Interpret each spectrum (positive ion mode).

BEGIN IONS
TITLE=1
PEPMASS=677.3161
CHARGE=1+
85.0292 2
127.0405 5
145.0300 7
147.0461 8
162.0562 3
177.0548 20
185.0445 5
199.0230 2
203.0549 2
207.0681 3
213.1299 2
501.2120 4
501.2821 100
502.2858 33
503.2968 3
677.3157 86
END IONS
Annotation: Tentative composition C33H50NaO13+. Estimated probability 0.73. It comes off at 214 s.
Fragment ions: 677.3157 = precursor; 501.2821 = C27H42NaO7+; 185.0445 = C8H9O5+; 177.0548 = C10H9O3+

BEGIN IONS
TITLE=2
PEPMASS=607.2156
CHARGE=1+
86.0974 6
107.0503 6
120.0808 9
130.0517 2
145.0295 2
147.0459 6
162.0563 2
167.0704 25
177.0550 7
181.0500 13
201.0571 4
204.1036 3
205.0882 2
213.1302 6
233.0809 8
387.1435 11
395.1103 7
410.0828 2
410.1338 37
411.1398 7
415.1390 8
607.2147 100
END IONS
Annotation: By mass alone: 120.0808 C8H10N+, 107.0503 C7H7O+, 86.0974 C5H12N+. No formula scored well. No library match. It comes off at 215 s.

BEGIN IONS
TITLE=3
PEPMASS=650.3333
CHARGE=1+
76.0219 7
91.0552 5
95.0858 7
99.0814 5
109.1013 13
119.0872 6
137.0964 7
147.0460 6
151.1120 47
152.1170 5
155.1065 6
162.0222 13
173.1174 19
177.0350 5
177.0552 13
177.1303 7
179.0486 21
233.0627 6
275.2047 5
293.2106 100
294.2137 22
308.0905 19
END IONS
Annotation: By mass alone: 109.1013 C8H13+, 99.0814 C6H11O+, 95.0858 C7H11+. No formula scored well. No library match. It comes off at 216 s.

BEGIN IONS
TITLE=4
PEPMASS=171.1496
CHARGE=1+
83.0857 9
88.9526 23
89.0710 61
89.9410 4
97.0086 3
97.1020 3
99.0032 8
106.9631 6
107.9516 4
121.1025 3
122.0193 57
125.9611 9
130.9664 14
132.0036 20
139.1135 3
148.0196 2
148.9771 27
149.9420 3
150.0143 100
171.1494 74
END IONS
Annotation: Tentative composition C9H19N2O+. The call may need more than this one scan. Much of the strong signal is not assigned to this ion. It comes off at 217 s.

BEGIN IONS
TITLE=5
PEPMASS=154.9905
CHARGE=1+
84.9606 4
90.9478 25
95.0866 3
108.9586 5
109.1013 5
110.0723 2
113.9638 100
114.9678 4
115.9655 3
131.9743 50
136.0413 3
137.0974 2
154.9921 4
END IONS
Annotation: Reads as iron adduct ion (FeC4H7N2O+). Estimated probability 0.92. It comes off at 220 s.

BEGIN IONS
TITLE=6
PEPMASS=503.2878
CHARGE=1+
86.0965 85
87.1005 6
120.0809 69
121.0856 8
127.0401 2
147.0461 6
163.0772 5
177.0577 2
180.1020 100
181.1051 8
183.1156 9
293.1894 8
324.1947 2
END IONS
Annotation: By mass alone: 120.0809 C8H10N+, 86.0965 C5H12N+. No formula scored well. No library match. It comes off at 220 s.

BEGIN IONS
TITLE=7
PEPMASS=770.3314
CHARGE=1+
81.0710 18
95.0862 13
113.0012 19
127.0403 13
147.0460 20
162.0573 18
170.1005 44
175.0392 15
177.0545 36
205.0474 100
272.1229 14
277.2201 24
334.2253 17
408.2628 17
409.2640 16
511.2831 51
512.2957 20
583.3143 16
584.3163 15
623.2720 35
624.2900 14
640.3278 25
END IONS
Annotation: By mass alone: 95.0862 C7H11+, 81.0710 C6H9+. No formula scored well. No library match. It comes off at 223 s.

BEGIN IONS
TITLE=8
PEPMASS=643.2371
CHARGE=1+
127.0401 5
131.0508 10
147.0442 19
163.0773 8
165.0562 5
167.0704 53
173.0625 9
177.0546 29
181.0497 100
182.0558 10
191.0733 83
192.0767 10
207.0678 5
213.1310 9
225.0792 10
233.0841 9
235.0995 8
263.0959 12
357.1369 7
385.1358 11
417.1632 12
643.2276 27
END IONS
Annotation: Ion C33H39O13+, likely [M+H]+ of C33H38O13; structure open. Estimated probability 0.89. It comes off at 224 s.
Fragment ions: 417.1632 = C15H29O13+; 385.1358 = C14H25O12+; 357.1369 = C13H25O11+; 181.0497 = C9H9O4+; 177.0546 = C10H9O3+; 167.0704 = C9H11O3+; 147.0442 = C9H7O2+; 127.0401 = C6H7O3+

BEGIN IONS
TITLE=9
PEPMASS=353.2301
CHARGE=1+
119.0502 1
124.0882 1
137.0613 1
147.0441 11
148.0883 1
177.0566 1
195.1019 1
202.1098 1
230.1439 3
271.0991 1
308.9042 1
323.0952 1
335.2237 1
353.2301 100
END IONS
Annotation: Tentative composition C20H33O5+. This scan alone may not settle the call. Estimated probability 0.75. It comes off at 225 s.
Fragment ions: 353.2301 = precursor; 335.2237 = C20H31O4+; 195.1019 = C11H15O3+; 147.0441 = C9H7O2+; 119.0502 = C8H7O+

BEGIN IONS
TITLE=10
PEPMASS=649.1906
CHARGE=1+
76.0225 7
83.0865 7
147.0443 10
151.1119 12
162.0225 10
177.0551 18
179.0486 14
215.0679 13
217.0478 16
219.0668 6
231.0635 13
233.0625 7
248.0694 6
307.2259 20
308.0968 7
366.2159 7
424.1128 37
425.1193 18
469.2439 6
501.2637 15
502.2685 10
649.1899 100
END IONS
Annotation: Tentative composition C32H34NaO13+. Estimated probability 0.56. It comes off at 225 s.
Fragment ions: 649.1899 = precursor; 425.1193 = C21H22NaO8+; 248.0694 = C13H12O5+•; 233.0625 = C7H14NaO7+; 231.0635 = C11H12NaO4+; 219.0668 = C12H11O4+; 217.0478 = C10H10NaO4+; 215.0679 = C11H12NaO3+; 179.0486 = C13H7O+; 177.0551 = C10H9O3+; 151.1119 = C10H15O+; 147.0443 = C9H7O2+; 83.0865 = C6H11+

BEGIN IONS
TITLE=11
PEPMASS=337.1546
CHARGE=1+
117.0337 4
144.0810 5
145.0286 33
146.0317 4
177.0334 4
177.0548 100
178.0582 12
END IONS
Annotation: Likely COc1cc(C=CC(=O)NCCc2c[nH]c3ccccc23)ccc1O (C20H20N2O3, [M+H]+). Estimated probability 0.76. It comes off at 226 s.
Fragment ions: 177.0548 = C10H9O3+ feruloyl acylium; 145.0286 = C9H5O2+; 144.0810 = C10H10N+; 117.0337 = C8H5O+
Chance of each structure for C20H20N2O3 [M+H]+: 0.76 COc1cc(C=CC(=O)NCCc2c[nH]c3ccccc23)ccc1O; 0.24 other

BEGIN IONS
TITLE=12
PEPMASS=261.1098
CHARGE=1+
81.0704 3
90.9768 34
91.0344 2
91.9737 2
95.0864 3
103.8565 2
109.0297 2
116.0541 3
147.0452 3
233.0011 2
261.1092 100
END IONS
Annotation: Tentative composition C13H18NaO4+. This scan alone may not settle the call. It comes off at 226 s.

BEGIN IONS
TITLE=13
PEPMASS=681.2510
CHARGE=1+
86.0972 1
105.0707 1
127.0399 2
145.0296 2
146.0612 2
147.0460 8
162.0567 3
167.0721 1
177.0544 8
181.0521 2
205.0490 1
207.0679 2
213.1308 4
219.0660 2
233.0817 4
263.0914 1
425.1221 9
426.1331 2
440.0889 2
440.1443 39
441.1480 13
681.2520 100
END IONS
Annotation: [M+Na]+ of C34H42O13; a weak lead is COc1cc(C(OC)C(CO)Oc2c(OC)cc(C3OCC4C(c5cc(OC)c(O)c(OC)c5)OCC34)cc2OC)cc(OC)c1O or something close to it. Estimated probability 0.52. It comes off at 227 s.
Fragment ions: 681.2520 = precursor; 233.0817 = C13H13O4+; 219.0660 = C12H11O4+; 177.0544 = C10H9O3+; 145.0296 = C9H5O2+; 127.0399 = C6H7O3+
Chance of each structure for C34H42O13 [M+Na]+: 0.34 COc1cc(C(OC)C(CO)Oc2c(OC)cc(C3OCC4C(c5cc(OC)c(O)c(OC)c5)OCC34)cc2OC)cc(OC)c1O; 0.66 other

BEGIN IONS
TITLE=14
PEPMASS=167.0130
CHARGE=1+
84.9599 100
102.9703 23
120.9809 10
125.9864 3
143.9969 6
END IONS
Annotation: Likely inorganic or metal-containing ion. Estimated probability 0.80. It comes off at 228 s.

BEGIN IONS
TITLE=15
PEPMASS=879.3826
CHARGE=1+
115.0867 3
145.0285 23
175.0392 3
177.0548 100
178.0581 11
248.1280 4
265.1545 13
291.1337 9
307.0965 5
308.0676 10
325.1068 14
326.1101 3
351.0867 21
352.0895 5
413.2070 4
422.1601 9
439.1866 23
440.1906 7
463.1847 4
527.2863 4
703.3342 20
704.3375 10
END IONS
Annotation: Ion C48H55N4O12+, likely [M+H]+ of C48H54N4O12; structure open. Estimated probability 0.87. It comes off at 228 s.
Fragment ions: 439.1866 = C24H27N2O6+; 422.1601 = C24H24NO6+; 308.0676 = C16H10N3O4+; 291.1337 = C15H19N2O4+; 265.1545 = C14H21N2O3+; 177.0548 = C10H9O3+; 145.0285 = C9H5O2+

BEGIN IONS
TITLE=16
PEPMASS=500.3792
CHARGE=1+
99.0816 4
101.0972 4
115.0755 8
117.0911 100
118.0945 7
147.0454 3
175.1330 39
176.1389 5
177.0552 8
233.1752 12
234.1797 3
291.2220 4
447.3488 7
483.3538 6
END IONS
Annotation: Likely PPG (8), CC(O)COC(C)COC(C)COC(C)COC(C)COC(C)COC(C)COC(C)CO (C24H50O9, [M+NH4]+). Estimated probability 0.76. It comes off at 229 s.
Fragment ions: 483.3538 = C24H51O9+; 233.1752 = C12H25O4+; 177.0552 = C10H9O3+; 175.1330 = C9H19O3+; 117.0911 = C6H13O2+; 115.0755 = C6H11O2+
Chance of each structure for C24H50O9 [M+NH4]+: 0.76 PPG (8), CC(O)COC(C)COC(C)COC(C)COC(C)COC(C)COC(C)COC(C)CO; 0.05 OCCCOCCCOCCCOCCCOCCCOCCCOCCCOCCCO; 0.04 CC(O)COC(C)COC(C)COC(C)COCC(C)OCC(C)OCC(C)OCC(C)O; 0.15 other

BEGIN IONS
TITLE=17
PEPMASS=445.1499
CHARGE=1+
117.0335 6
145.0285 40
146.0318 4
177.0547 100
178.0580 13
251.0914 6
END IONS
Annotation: Tentatively Diferuloyl glycerol, COc1cc(C=CC(=O)OCC(O)COC(=O)C=Cc2ccc(O)c(OC)c2)ccc1O (C23H24O9, [M+H]+). Estimated probability 0.61. It comes off at 231 s.
Fragment ions: 251.0914 = C13H15O5+; 177.0547 = C10H9O3+; 145.0285 = C9H5O2+; 117.0335 = C8H5O+
Chance of each structure for C23H24O9 [M+H]+: 0.61 Diferuloyl glycerol, COc1cc(C=CC(=O)OCC(O)COC(=O)C=Cc2ccc(O)c(OC)c2)ccc1O; 0.26 1,2-diferuloyl-glycerol, COc1cc(C=CC(=O)OCC(CO)OC(=O)C=Cc2ccc(O)c(OC)c2)ccc1O; 0.13 other

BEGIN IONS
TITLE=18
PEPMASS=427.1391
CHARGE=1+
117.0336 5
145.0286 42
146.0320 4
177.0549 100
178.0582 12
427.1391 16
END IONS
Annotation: Tentative composition C23H23O8+. Estimated probability 0.84. It comes off at 231 s.
Fragment ions: 427.1391 = precursor; 177.0549 = C10H9O3+; 145.0286 = C9H5O2+; 117.0336 = C8H5O+
Chance of each structure: 0.24 Diferuloyl glycerol, COc1cc(C=CC(=O)OCC(O)COC(=O)C=Cc2ccc(O)c(OC)c2)ccc1O as [M+H-H2O]+; 0.05 COc1cc(C=CC(=O)C(CC(=O)O)=C(O)C=Cc2ccc(O)c(OC)c2)ccc1O as [M+H]+; 0.04 1,2-diferuloyl-glycerol, COc1cc(C=CC(=O)OCC(CO)OC(=O)C=Cc2ccc(O)c(OC)c2)ccc1O as [M+H-H2O]+; 0.67 other

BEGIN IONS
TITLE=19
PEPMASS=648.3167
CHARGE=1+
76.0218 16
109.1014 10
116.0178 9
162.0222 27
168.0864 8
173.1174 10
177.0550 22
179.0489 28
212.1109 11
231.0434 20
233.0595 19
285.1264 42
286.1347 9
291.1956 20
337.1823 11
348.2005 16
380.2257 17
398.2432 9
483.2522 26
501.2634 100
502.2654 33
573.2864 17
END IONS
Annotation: Losses from the precursor: C2H5NO2 to 573.2864. By mass alone: 109.1014 C8H13+. No formula scored well. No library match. It comes off at 232 s.

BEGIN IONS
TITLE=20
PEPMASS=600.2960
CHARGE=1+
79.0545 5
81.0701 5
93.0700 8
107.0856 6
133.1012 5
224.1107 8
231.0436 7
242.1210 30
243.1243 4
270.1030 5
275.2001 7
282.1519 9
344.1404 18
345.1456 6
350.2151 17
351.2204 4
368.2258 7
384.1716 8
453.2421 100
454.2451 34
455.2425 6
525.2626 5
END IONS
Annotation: Tentative composition C28H46N3O9S+. This ion alone may not settle the call. Estimated probability 0.58. It comes off at 232 s.
Fragment ions: 525.2626 = C26H41N2O7S+; 453.2421 = C23H37N2O5S+; 344.1404 = C15H24N2O5S+•; 282.1519 = C15H24NO2S+; 275.2001 = C18H27O2+; 270.1030 = C18H12N3+; 242.1210 = C12H20NO2S+; 224.1107 = C12H18NOS+; 133.1012 = C10H13+; 107.0856 = C8H11+; 93.0700 = C7H9+; 81.0701 = C6H9+; 79.0545 = C6H7+

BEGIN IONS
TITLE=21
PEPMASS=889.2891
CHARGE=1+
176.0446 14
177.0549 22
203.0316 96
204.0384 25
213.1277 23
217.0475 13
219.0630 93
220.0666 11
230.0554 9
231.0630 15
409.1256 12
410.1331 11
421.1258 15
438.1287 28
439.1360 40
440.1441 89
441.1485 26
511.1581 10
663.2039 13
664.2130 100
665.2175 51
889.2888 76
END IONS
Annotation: Ion C44H50NaO18+, likely [M+Na]+ of C44H50O18; structure open. Class: Furanoid lignans. Estimated probability 0.80. It comes off at 233 s.
Fragment ions: 889.2888 = precursor; 665.2175 = C33H38NaO13+; 231.0630 = C11H12NaO4+; 219.0630 = C10H12NaO4+; 217.0475 = C10H10NaO4+; 213.1277 = C15H17O+; 204.0384 = C9H9NaO4+•; 203.0316 = C9H8NaO4+; 177.0549 = C10H9O3+; 176.0446 = C8H9NaO3+•
Chance of each structure for C44H50O18 [M+Na]+: 0.20 COc1cc(C(=O)C(CO)Oc2c(OC)cc(C3OCC4C(c5cc(OC)c(OC(CO)C(=O)c6cc(OC)c(O)c(OC)c6)c(OC)c5)OCC34)cc2OC)cc(OC)c1O (in silico); 0.80 other

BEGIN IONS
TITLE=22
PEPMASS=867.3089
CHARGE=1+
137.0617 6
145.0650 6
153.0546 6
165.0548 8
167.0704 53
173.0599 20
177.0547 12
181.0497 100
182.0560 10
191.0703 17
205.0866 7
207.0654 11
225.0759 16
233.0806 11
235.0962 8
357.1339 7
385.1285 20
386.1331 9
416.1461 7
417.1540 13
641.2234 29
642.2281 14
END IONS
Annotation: Ion C44H51O18+, likely [M+H]+ of C44H50O18; structure open. Estimated probability 0.84. It comes off at 234 s.
Fragment ions: 641.2234 = C33H37O13+; 417.1540 = C22H25O8+; 385.1285 = C21H21O7+; 357.1339 = C20H21O6+; 235.0962 = C13H15O4+; 233.0806 = C13H13O4+; 225.0759 = C11H13O5+; 207.0654 = C11H11O4+; 205.0866 = C12H13O3+; 191.0703 = C11H11O3+; 181.0497 = C9H9O4+; 177.0547 = C10H9O3+; 173.0599 = C11H9O2+; 167.0704 = C9H11O3+; 165.0548 = C9H9O3+; 153.0546 = C8H9O3+; 145.0650 = C10H9O+
Chance of each structure for C44H50O18 [M+H]+: 0.13 COc1cc(C(=O)C(CO)Oc2c(OC)cc(C3OCC4C(c5cc(OC)c(OC(CO)C(=O)c6cc(OC)c(O)c(OC)c6)c(OC)c5)OCC34)cc2OC)cc(OC)c1O (in silico); 0.87 other

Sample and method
Organism: Zea mays with Bacillus subtilis
Mass spectrometer: Q-Exactive
Preparation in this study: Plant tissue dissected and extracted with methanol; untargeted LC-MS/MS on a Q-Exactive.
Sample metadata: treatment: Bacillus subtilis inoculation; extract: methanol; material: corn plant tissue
Data set: Corn-Bacillus Interaction V
